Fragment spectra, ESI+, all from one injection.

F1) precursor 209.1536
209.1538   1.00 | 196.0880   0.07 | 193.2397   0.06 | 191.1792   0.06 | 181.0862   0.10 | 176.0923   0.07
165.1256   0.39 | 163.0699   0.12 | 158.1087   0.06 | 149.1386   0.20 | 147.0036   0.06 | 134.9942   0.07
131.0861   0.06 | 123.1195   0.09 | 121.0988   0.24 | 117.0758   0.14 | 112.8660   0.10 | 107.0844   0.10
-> Composition C13H21O2+; not identified further. This scan alone may not settle the call. It comes off at 213 s.

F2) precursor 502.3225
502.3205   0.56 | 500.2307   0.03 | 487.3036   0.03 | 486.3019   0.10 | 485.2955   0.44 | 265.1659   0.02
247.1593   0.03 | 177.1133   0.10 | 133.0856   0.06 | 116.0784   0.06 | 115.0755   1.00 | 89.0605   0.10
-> Neutral losses: NH3 to 485.2955. Peaks explained: 485.2955 C22H45O11+, 133.0856 C6H13O3+, 115.0755 C6H11O2+, 89.0605 C4H9O2+. Tentatively CCCC(=O)OCCOCCOCCOCCOCCOCCOCCOCCOCCO or a related isomer (C22H44O11, [M+NH4]+). Confidence 0.50. It comes off at 219 s.
Chance of each structure for C22H44O11 [M+NH4]+: CCCC(=O)OCCOCCOCCOCCOCCOCCOCCOCCOCCO, p=0.41; C=COCCOCCOCCOCCOCCOCCOCCOCCOCCOCCO, p=0.04; CC(C)C(=O)OCCOCCOCCOCCOCCOCCOCCOCCOCCO (in silico), p=0.04; something else, p=0.51

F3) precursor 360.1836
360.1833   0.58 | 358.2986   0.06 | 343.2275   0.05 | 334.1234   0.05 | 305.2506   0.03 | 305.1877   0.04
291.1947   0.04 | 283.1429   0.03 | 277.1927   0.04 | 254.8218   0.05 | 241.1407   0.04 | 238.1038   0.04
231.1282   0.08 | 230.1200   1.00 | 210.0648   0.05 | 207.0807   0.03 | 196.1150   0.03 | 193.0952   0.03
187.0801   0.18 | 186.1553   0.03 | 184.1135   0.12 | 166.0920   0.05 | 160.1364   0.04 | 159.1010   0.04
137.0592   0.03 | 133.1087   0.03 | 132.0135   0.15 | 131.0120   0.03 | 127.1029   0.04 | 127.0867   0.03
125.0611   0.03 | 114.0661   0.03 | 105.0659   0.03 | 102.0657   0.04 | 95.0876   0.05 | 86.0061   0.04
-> Ion formula probably C17H30NO5S+. This scan alone may not settle the call. It comes off at 218 s.

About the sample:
Species: Homo sapiens
Instrument: maXis impact HD
Extract: 90% ethanol-water
Method: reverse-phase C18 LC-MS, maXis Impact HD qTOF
Material: stool (fecal swab)
Study: American Gut Phase 1 - Metabolomics
Accession: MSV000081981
